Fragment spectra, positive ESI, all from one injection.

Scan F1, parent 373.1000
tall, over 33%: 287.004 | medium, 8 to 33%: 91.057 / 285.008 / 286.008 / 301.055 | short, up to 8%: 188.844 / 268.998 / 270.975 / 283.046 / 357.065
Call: Candidate ion formulas, none certain: C18H17N2O7+, score 0.45. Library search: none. Retention 5.6 min.

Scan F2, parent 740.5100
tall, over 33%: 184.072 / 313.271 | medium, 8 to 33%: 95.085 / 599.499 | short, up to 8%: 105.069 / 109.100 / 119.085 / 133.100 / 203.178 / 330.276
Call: Low-mass fragments fit 133.100 C10H13+, 119.085 C9H11+, 95.085 C7H11+. No confident formula. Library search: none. Retention 40.5 min.

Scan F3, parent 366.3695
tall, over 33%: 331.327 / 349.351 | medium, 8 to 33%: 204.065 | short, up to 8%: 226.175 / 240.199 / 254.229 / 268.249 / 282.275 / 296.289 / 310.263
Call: The ion is C24H48NO+. A better scan would help confirm this. Some main peaks are unassigned, so the spectrum may be mixed. Retention 33.8 min.

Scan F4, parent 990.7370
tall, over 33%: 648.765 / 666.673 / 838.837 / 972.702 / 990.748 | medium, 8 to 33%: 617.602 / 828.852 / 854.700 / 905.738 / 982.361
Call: Ion formula probably C54H104NO14+. Another ion of the same compound would help confirm this. Retention 55.5 min.

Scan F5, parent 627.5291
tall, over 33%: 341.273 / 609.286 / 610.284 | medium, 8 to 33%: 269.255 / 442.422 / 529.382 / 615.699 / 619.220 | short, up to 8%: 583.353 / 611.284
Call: Ion formula probably C39H72NaO4+. Another ion of the same compound would help confirm this. Some main peaks are unassigned, so the spectrum may be mixed. Retention 3.0 min.

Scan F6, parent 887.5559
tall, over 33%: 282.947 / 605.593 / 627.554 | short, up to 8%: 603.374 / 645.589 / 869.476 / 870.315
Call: Ion formula probably C47H84O13P+. Retention 12.1 min.

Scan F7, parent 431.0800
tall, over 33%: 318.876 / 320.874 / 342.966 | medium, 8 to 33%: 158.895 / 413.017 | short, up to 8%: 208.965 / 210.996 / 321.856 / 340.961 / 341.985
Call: Reads as inorganic or metal-containing ion. Confidence 0.65. Retention 3.8 min.

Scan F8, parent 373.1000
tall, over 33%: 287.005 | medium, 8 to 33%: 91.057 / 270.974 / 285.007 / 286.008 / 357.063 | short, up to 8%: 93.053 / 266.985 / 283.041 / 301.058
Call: Candidate ion formulas, none certain: C18H17N2O7+, score 0.26. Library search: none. Retention 4.6 min.

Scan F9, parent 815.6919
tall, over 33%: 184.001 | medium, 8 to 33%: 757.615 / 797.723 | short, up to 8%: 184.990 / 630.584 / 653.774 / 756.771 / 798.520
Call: The ion is C47H96N2O6P+. A better scan would help confirm this. Retention 77.0 min.

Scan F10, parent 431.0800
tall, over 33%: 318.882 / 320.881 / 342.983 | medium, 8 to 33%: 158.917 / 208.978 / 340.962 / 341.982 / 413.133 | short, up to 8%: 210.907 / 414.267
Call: Reads as inorganic or metal-containing ion. Confidence 0.65. Retention 5.1 min.

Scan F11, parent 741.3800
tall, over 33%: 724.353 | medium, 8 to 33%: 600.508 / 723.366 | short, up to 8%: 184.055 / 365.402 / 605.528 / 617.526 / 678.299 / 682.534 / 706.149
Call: Mass differences fit NH3 to 724.353. Ion formula probably C42H53N4O8+. Confidence 0.56. Retention 33.1 min.

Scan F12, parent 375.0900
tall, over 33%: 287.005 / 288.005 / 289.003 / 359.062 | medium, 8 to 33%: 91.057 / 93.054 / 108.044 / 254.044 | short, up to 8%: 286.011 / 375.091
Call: Low-mass fragments fit 108.044 C6H6NO+, 93.054 C3H9O3+. No confident formula. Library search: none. Retention 0.3 min.

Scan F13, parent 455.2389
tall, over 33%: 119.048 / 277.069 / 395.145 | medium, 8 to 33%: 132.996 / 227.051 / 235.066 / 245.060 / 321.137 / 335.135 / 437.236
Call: Assigned ions: 277.069 C14H13O6+, 119.048 C8H7O+. Ion formula probably C27H35O6+. Retention 12.3 min.

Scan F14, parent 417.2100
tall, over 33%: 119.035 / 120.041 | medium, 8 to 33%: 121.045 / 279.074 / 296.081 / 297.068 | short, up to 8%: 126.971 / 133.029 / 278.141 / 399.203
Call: Candidate ion formulas, none certain: C21H29N4O5+, score 0.15. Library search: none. Retention 11.1 min.

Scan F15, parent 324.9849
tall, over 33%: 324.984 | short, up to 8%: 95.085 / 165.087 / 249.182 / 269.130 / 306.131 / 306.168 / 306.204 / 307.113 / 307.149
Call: Low-mass fragments fit 95.085 C7H11+. No confident formula. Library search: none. Retention 0.4 min.

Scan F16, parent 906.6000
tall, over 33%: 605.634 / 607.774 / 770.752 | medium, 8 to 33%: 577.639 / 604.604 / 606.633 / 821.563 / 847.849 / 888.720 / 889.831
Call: Ion formula probably C47H89NO13P+. Retention 90.0 min.

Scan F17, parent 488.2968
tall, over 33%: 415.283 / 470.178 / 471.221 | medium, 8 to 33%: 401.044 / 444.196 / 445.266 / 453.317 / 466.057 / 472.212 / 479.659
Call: Ion formula probably C28H42NO6+. Some main peaks are unassigned, so the spectrum may be mixed. Retention 3.0 min.

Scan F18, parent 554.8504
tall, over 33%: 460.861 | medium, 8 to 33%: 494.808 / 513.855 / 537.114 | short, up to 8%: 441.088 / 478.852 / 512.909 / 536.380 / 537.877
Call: Reads as inorganic or metal-containing ion. Confidence 0.65. Retention 5.3 min.

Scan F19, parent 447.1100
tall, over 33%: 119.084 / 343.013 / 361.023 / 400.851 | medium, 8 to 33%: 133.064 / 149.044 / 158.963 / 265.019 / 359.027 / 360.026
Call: Low-mass fragments fit 149.044 C5H9O5+, 119.084 C9H11+. No confident formula. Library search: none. Retention 6.0 min.

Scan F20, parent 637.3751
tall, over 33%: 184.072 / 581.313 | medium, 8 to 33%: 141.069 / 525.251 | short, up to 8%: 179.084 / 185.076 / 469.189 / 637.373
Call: Mass differences fit C4H8 to 581.313. Low-mass fragments fit 141.069 C11H9+. Candidate ion formulas, none certain: C32H53N4O9+, score 0.11. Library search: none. Retention 30.8 min.

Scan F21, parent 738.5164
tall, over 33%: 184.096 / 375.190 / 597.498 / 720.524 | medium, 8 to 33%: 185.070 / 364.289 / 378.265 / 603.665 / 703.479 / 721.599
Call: Mass differences fit H2O + NH3 to 703.479, C2H8NO4P to 597.498. No confident formula. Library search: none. Retention 30.9 min.

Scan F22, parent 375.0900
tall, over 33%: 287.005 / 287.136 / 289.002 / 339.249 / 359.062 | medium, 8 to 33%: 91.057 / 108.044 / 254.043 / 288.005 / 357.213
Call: Low-mass fragments fit 108.044 C6H6NO+. No confident formula. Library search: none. Retention 7.3 min.

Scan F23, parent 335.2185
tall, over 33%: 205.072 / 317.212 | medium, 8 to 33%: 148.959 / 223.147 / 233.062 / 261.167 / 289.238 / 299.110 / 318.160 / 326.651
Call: Ion formula probably C20H31O4+. Some main peaks are unassigned, so the spectrum may be mixed. Retention 3.4 min.

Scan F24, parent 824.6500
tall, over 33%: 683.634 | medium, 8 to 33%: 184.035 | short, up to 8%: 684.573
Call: Ion formula probably C46H91NNaO9+. Another ion of the same compound would help confirm this. Retention 55.2 min.

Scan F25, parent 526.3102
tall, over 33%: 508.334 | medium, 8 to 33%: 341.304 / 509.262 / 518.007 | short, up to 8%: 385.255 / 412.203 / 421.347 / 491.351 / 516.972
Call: Ion formula probably C24H49NO9P+. Some main peaks are unassigned, so the spectrum may be mixed. Retention 7.2 min.

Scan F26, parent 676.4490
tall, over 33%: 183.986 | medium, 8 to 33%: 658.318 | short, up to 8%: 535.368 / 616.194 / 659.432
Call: Candidate ion formulas, none certain: C35H67NO9P+, score 0.42. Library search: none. Retention 20.8 min.

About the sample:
Sample origin: Homo sapiens
Instrument: LTQ Orbitrap Velos
Preparation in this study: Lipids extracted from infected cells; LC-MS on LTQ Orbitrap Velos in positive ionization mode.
Time: 36 h post-infection
Material: cells
Method: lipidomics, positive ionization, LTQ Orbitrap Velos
Treatment: icSARS-CoV delta ORF6 mutant infection
Strain: 2B4
Dose: MOI 5
Dataset: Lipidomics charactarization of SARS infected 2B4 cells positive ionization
Tags: proteomics
